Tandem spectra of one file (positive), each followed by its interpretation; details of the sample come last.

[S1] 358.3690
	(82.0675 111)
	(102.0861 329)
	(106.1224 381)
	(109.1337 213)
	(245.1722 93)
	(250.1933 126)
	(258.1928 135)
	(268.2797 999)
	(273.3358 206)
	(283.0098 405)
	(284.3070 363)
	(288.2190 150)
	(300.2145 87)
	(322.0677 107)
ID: Tentative composition C22H48NO2+. Retention time: 22.7 min.

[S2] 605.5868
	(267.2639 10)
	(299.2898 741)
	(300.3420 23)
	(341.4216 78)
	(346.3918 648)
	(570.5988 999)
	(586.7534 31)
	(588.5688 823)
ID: Likely inorganic or metal-containing ion. A better scan would help confirm this. Retention time: 22.8 min.

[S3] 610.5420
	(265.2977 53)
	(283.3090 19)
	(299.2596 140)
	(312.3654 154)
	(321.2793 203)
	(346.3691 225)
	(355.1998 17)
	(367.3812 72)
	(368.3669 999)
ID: Tentative composition C37H72NO5+. Retention time: 22.8 min.
Assigned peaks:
321.2793: C21H37O2+
299.2596: C18H35O3+

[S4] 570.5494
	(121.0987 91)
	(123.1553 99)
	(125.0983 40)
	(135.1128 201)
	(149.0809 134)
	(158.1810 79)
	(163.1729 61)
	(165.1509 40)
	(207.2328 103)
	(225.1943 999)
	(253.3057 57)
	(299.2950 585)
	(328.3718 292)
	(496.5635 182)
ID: Tentative composition C35H72NO4+. A better scan would help confirm this. Much of the strong signal is not assigned to this ion. Retention time: 22.8 min.

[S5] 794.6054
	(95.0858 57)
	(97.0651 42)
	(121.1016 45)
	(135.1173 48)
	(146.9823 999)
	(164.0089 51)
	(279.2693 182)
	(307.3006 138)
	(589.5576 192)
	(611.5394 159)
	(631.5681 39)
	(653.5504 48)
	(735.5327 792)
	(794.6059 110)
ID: A weak lead: PC O-36:2, C44H86NO7P, [M+Na]+. Retention time: 22.8 min.
Assigned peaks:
794.6059: C44H86NNaO7P+ (precursor)
735.5327: C41H77NaO7P+ loss of C3H9N
611.5394: C39H72NaO3+ loss of C5H14NO4P
589.5576: C39H73O3+
307.3006: C21H39O+
279.2693: C19H35O+
164.0089: C2H8NNaO4P+
146.9823: C2H5NaO4P+
135.1173: C10H15+
121.1016: C9H13+
97.0651: C6H9O+
95.0858: C7H11+

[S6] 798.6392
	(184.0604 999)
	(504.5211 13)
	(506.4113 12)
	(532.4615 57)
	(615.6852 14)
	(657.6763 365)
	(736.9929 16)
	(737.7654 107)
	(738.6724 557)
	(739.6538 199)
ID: Tentative composition C46H89NO7P+. A better scan would help confirm this. Retention time: 22.9 min.

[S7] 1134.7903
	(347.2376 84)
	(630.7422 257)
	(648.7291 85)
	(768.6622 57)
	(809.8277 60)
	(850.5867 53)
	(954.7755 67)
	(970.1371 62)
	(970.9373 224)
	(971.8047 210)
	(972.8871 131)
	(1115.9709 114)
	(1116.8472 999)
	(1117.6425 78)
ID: Tentative composition C60H112NO18+. A better scan would help confirm this. Retention time: 22.9 min.

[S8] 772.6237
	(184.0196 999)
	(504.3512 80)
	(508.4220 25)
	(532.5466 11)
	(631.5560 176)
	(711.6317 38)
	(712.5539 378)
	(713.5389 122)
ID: Tentative composition C44H87NO7P+. Much of the strong signal is not assigned to this ion. Retention time: 22.9 min.

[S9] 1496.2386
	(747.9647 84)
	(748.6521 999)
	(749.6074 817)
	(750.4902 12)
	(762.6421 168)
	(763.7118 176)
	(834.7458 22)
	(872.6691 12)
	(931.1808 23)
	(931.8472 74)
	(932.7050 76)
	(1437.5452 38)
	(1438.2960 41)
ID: Tentative composition C84H173N2O14P2+. Another ion of the same compound would help confirm this. Much of the strong signal is not assigned to this ion. Retention time: 23.0 min.

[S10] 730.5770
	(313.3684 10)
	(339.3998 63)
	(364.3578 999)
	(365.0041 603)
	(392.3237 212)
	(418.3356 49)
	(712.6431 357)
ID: Tentative composition C41H81NO7P+. Retention time: 23.0 min.

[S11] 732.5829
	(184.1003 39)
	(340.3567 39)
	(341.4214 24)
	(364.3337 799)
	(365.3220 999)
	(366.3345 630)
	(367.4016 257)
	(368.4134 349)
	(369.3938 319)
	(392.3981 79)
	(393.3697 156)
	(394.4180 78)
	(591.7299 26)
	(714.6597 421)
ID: Tentative composition C41H81NO7P+. What was isolated is the M+2 isotope of that ion. Retention time: 23.1 min.

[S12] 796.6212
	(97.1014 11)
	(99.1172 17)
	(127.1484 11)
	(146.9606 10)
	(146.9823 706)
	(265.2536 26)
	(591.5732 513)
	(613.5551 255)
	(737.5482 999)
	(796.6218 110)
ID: Tentative composition C44H88NNaO7P+. Likely class: Glycerophospholipids. Retention time: 23.1 min.
Assigned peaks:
796.6218: C44H88NNaO7P+ (precursor)
737.5482: C41H79NaO7P+ loss of C3H9N
613.5551: C39H74NaO3+ loss of C5H14NO4P
591.5732: C39H75O3+
146.9823: C2H5NaO4P+

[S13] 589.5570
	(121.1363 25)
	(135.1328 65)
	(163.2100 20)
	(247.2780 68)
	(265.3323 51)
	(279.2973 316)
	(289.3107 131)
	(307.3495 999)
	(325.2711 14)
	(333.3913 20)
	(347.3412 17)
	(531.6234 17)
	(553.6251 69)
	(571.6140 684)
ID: Tentative composition C39H73O3+. A better scan would help confirm this. Much of the strong signal is not assigned to this ion. Retention time: 23.1 min.

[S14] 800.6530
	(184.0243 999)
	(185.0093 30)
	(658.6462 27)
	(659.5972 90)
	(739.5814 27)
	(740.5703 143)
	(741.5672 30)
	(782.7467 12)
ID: Tentative composition C46H91NO7P+. A better scan would help confirm this. Retention time: 23.1 min.

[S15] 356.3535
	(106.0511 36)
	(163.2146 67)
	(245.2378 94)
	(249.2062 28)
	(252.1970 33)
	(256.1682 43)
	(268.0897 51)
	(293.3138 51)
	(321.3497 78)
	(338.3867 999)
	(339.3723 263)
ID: Tentative composition C22H46NO2+. Much of the strong signal is not assigned to this ion. Retention time: 23.2 min.

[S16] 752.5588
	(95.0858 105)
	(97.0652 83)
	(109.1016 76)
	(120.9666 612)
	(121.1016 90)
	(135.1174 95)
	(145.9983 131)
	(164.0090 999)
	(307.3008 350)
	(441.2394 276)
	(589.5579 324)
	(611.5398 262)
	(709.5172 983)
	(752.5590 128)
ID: C41H80NNaO7P+; most likely C41H80NO7P as [M+Na]+. No structure assigned. Likely class: Glycerophospholipids. A better scan would help confirm this. Retention time: 23.2 min.
Assigned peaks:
752.5590: C41H80NNaO7P+ (precursor)
709.5172: C39H75NaO7P+ loss of C2H5N
611.5398: C39H72NaO3+ loss of C2H8NO4P
589.5579: C39H73O3+ loss of C2H7NNaO4P
441.2394: C21H39NaO6P+
307.3008: C21H39O+
164.0090: C2H8NNaO4P+
145.9983: C2H6NNaO3P+
135.1174: C10H15+
121.1016: C9H13+
109.1016: C8H13+
97.0652: C6H9O+
95.0858: C7H11+

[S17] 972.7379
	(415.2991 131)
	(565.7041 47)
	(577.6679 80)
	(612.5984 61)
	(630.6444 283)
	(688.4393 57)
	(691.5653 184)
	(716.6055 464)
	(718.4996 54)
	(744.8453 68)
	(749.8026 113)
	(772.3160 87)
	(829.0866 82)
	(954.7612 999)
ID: Tentative composition C54H102NO13+. A better scan would help confirm this. Retention time: 23.2 min.

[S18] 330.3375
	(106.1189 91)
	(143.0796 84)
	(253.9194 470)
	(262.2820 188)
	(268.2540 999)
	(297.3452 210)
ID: Tentative composition C20H44NO2+. Much of the strong signal is not assigned to this ion. Retention time: 23.2 min.

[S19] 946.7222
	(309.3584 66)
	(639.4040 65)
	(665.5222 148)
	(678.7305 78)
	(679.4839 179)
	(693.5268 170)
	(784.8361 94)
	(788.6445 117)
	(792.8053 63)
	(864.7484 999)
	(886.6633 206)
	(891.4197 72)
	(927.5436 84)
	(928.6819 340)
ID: Tentative composition C52H100NO13+. A better scan would help confirm this. Retention time: 23.3 min.

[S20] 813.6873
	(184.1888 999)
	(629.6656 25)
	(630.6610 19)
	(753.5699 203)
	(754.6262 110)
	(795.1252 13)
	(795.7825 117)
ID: Tentative composition C47H94N2O6P+. A better scan would help confirm this. Much of the strong signal is not assigned to this ion. Retention time: 23.3 min.

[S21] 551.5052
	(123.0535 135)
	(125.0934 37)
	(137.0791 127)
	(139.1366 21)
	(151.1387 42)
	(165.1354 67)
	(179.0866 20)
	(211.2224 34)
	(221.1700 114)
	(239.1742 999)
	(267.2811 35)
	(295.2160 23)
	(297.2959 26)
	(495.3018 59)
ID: Tentative composition C35H67O4+. A better scan would help confirm this. Much of the strong signal is not assigned to this ion. Retention time: 23.4 min.

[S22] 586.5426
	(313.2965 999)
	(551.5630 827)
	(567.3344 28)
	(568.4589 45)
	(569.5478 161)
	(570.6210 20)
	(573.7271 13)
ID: Ion formula C35H72NO5+; adduct and structure open. A better scan would help confirm this. Retention time: 23.4 min.

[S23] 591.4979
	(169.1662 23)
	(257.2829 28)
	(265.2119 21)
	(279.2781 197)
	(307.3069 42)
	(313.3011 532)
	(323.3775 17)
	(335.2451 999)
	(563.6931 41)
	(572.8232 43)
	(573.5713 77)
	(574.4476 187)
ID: Tentative composition C35H68NaO5+. Another ion of the same compound would help confirm this. Retention time: 23.4 min.

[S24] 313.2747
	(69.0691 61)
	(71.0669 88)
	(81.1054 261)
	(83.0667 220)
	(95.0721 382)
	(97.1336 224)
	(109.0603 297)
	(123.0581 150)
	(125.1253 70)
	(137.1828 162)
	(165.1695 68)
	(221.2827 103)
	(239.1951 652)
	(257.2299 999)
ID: Tentative composition C19H37O3+. A better scan would help confirm this. Much of the strong signal is not assigned to this ion. Retention time: 23.4 min.

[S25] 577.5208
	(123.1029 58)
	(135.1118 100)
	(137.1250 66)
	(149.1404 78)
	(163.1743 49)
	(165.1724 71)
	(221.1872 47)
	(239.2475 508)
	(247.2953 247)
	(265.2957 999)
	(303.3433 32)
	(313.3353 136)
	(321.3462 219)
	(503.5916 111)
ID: Tentative composition C37H69O4+. A better scan would help confirm this. Much of the strong signal is not assigned to this ion. Retention time: 23.4 min.

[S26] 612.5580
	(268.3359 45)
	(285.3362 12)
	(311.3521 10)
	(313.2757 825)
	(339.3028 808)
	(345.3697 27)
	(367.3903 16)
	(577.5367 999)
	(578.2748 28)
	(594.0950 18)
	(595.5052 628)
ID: Ion formula C37H74NO5+; adduct and structure open. Much of the strong signal is not assigned to this ion. Retention time: 23.4 min.

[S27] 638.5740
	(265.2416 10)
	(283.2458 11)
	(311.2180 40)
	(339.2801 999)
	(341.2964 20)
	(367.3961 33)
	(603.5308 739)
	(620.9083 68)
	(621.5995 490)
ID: Ion formula C39H76NO5+; adduct and structure open. Retention time: 23.5 min.

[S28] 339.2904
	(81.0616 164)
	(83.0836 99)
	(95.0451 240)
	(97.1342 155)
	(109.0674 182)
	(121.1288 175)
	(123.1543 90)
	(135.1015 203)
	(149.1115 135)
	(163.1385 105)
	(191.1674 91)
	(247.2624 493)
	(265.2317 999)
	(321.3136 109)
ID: Ion formula C21H39O3+; adduct and structure open. A better scan would help confirm this. Much of the strong signal is not assigned to this ion. Retention time: 23.5 min.

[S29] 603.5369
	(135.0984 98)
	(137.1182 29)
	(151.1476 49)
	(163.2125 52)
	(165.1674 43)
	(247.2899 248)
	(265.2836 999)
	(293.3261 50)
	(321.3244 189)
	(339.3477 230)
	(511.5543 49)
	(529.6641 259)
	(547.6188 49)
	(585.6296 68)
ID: Tentative composition C39H71O4+. Much of the strong signal is not assigned to this ion. Retention time: 23.5 min.

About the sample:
Source: Homo sapiens
Mass spectrometer: LTQ Orbitrap Velos
Preparation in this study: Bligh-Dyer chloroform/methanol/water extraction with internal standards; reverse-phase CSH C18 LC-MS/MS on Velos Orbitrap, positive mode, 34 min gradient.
Time: 48 h
Strain: HEK293T
Treatment: viral protein S plasmid
Material: cells
Study: A global lipid map reveals host dependency factors conserved across SARS-CoV-2 variants
